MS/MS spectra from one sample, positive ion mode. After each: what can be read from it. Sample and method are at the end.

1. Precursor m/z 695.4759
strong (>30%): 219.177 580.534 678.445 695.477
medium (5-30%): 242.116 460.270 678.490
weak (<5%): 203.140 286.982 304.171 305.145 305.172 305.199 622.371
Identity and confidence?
Best ion formula, uncertain: C40H63N4O6+. Eluted at 4.1 min.

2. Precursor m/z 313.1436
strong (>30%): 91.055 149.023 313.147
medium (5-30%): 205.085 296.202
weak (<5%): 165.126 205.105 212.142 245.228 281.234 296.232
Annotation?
[M+H]+ of C19H20O4; probably Benzyl butyl phthalate, CCCCOC(=O)c1ccccc1C(=O)OCc1ccccc1 or a near isomer. Class: Benzene and substituted derivatives. Eluted at 4.3 min.
Peak assignments: 91.055 C7H7+; 149.023 C8H5O3+; 313.147 precursor
Possible structures for C19H20O4 [M+H]+ (probability): Benzyl butyl phthalate, CCCCOC(=O)c1ccccc1C(=O)OCc1ccccc1: 45%; none of these: 55%

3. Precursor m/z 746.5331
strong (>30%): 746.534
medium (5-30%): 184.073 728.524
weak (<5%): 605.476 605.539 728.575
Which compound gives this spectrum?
A weak lead: PC 32:2;O, C40H76NO9P, [M+H]+. Eluted at 3.9 min.
Peak assignments: 184.073 C5H15NO4P+; 605.476 C37H65O6+; 728.524 C40H75NO8P+ (H2O lost); 746.534 precursor

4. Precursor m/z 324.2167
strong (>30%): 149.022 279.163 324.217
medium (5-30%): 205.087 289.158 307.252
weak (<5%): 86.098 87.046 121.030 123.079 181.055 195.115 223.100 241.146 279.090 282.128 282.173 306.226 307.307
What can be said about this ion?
Best ion formula, uncertain: C18H30NO4+. A better scan would help confirm this. Eluted at 4.6 min.

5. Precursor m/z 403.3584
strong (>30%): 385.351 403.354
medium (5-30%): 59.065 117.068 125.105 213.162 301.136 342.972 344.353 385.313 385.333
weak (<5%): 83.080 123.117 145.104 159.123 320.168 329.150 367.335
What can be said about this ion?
Ion C27H47O2+, likely [M+H]+ of C27H46O2; structure open. Eluted at 4.5 min.

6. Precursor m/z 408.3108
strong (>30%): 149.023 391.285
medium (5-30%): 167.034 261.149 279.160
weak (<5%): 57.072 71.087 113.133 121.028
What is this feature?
Ion C24H42NO4+, likely [M+NH4]+ of C24H38O4; structure open. Eluted at 4.1 min.
Peak assignments: 113.133 C8H17+; 149.023 C8H5O3+; 167.034 C8H7O4+; 279.160 C16H23O4+; 391.285 C24H39O4+ (NH3 lost)
Possible structures for C24H38O4 [M+NH4]+ (probability): Bis(2-ethylhexyl) terephthalate, CCCCC(CC)COC(=O)c1ccc(C(=O)OCC(CC)CCCC)cc1: 30%; bis(2-ethylhexyl) benzene-1,3-dicarboxylate, CCCCC(CC)COC(=O)c1cccc(C(=O)OCC(CC)CCCC)c1: 9%; dioctyl benzene-1,4-dicarboxylate, CCCCCCCCOC(=O)c1ccc(C(=O)OCCCCCCCC)cc1: 6%; bis(6-methylheptyl) benzene-1,3-dicarboxylate, CC(C)CCCCCOC(=O)c1cccc(C(=O)OCCCCCC(C)C)c1: 4%; dioctyl benzene-1,3-dicarboxylate, CCCCCCCCOC(=O)c1cccc(C(=O)OCCCCCCCC)c1: 4%; none of these: 47%

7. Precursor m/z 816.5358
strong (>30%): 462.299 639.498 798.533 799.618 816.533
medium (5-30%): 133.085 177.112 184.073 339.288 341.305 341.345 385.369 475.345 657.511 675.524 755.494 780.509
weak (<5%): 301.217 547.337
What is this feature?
Best ion formula, uncertain: C43H79NO11P+. Eluted at 4.0 min.
Peak assignments: 184.073 C5H15NO4P+; 301.217 C20H29O2+; 339.288 C21H39O3+; 341.305 C21H41O3+; 385.369 C24H49O3+; 462.299 C23H45NO6P+; 475.345 C29H47O5+; 675.524 C41H71O7+; 798.533 C43H77NO10P+ (H2O lost); 816.533 precursor

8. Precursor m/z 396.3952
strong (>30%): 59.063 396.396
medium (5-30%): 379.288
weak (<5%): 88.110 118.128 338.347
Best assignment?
Best ion formula, uncertain: C24H50N3O+. This ion alone may not settle the call. Much of the strong signal is not assigned to this ion. Eluted at 4.5 min.

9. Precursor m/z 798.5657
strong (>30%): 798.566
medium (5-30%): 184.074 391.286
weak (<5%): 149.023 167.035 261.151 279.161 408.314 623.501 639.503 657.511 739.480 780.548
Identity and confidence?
Probably PC 36:4;O, C44H80NO9P, as [M+H]+. Eluted at 4.3 min.
Peak assignments: 149.023 C8H5O3+; 167.035 C8H7O4+; 184.074 C5H15NO4P+; 391.286 C24H39O4+; 639.503 C41H67O5+; 798.566 precursor

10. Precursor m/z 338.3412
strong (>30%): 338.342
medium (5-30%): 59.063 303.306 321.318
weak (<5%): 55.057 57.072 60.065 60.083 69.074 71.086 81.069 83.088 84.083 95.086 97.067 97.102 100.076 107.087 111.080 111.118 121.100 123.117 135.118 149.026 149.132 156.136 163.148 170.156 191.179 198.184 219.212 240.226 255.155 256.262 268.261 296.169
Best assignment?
Ion formula C22H44NO+; adduct and structure open. Eluted at 4.3 min.

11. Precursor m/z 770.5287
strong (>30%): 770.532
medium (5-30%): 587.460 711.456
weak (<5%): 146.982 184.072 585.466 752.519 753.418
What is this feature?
Best ion formula, uncertain: C40H78NNaO9P+. This ion alone may not settle the call. Eluted at 4.6 min.
Peak assignments: 711.456 C37H69NaO9P+ (C3H9N lost); 752.519 C40H76NNaO8P+ (H2O lost); 770.532 precursor

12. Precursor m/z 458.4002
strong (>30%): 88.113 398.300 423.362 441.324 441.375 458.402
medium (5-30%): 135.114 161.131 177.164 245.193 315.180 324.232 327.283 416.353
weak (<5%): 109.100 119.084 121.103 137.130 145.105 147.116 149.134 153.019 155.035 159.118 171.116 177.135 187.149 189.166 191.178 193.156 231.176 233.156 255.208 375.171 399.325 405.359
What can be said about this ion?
Losses from the precursor: NH3 to 441.375, H2O + NH3 to 423.362, C3H6 to 416.353. Low-mass fragments fit 88.113 C5H14N+. Eluted at 4.2 min.

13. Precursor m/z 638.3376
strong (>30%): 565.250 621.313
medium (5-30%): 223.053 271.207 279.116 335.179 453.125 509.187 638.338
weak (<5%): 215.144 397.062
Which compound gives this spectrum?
Best ion formula, uncertain: C33H54NO7P2+. Eluted at 4.7 min.
Peak assignments: 271.207 C19H27O+; 453.125 C21H27O7P2+; 509.187 C25H35O7P2+; 565.250 C29H43O7P2+ (C4H11N lost); 621.313 C33H51O7P2+ (NH3 lost); 638.338 precursor
Possible structures for C33H50O7P2 [M+NH4]+ (probability): CC(C)(C)c1ccc(OP2OCC3(CO2)COP(=O)(Oc2ccc(C(C)(C)C)cc2C(C)(C)C)OC3)c(C(C)(C)C)c1: 39%; none of these: 61%

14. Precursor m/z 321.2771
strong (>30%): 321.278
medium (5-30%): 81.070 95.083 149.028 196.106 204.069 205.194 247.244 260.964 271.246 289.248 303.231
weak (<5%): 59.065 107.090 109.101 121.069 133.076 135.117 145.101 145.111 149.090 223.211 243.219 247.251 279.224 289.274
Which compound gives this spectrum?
A weak lead: FA 20:3 methyl ester, C21H36O2, [M+H]+. Eluted at 4.6 min.

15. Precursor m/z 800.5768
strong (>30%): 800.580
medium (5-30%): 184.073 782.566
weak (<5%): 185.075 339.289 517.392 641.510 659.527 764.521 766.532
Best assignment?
A weak lead: PC 36:3;O, C44H82NO9P, [M+H]+. Eluted at 4.7 min.
Peak assignments: 184.073 C5H15NO4P+; 659.527 C41H71O6+; 782.566 C44H81NO8P+ (H2O lost); 800.580 precursor

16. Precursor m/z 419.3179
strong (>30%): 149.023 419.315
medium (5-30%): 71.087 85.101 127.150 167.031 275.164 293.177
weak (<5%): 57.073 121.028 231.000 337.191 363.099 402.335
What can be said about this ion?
Low-mass fragments fit 85.101 C6H13+. Formula candidates: C26H43O4+ (45% of fragment height). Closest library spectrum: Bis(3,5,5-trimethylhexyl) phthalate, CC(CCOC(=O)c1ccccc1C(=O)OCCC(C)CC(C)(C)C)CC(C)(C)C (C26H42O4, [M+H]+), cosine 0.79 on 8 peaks; too weak to name it. Eluted at 4.6 min.

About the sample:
Species: Homo sapiens
Material: HuH-7_Lok liver cell line cells
Treatment: BSA-oleate
Dose: 200 µM oleate for 24 h
Strain: HuH-7_Lok
Genotype: non-targeting shRNA control
Medium: delipidated serum DMEM
Study: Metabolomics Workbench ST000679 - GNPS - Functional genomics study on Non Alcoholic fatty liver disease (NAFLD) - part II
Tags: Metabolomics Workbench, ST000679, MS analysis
